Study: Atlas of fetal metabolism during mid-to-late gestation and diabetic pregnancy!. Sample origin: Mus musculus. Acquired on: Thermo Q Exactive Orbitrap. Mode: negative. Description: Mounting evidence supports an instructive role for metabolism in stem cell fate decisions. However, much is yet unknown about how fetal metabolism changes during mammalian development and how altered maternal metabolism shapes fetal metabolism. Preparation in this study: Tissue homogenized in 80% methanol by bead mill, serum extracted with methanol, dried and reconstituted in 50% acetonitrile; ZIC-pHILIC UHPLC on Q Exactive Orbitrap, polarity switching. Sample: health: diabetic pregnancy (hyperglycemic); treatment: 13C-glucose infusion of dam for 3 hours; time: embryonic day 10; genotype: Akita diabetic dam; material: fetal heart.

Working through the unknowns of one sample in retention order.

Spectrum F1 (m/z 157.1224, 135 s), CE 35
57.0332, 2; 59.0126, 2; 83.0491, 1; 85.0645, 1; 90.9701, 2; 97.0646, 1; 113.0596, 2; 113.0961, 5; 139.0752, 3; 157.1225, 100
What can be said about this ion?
The ion is C9H17O2-. A better scan would help confirm this.

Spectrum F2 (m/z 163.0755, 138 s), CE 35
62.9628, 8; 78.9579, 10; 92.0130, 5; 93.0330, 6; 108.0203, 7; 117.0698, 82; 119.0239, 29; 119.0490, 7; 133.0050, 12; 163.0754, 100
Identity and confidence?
Mass differences fit CH2O2 to 117.0698. Fragments with one fitting formula: 108.0203 C4H2N3O-. No formula scored well. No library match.

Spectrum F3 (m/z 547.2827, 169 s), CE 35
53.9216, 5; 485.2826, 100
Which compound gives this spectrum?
Tentative formulas, best first: C30H44O7P- (68% of fragment height). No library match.

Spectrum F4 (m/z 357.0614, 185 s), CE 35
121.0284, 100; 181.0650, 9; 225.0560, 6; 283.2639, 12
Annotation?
Tentative formulas, best first: C12H14N4O7P- (85% of fragment height). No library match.

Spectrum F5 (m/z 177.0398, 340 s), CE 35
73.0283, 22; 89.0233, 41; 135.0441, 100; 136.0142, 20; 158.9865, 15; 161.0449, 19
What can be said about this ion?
Best ion formula, uncertain: C6H9O6-. Another ion of the same compound would help confirm this. Some main peaks are unassigned, so the spectrum may be mixed.

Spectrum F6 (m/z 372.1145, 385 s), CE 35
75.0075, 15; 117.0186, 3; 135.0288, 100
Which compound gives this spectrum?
No formula scored well. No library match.

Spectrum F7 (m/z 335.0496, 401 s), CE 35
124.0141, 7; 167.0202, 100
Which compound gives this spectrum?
The ion is C10H7N8O6-. A better scan would help confirm this. (p = 0.96)

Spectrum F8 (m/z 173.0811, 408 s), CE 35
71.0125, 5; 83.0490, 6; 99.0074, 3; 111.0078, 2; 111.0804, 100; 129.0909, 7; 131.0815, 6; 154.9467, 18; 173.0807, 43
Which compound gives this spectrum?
Best ion formula, uncertain: C8H13O4-. A better scan would help confirm this.
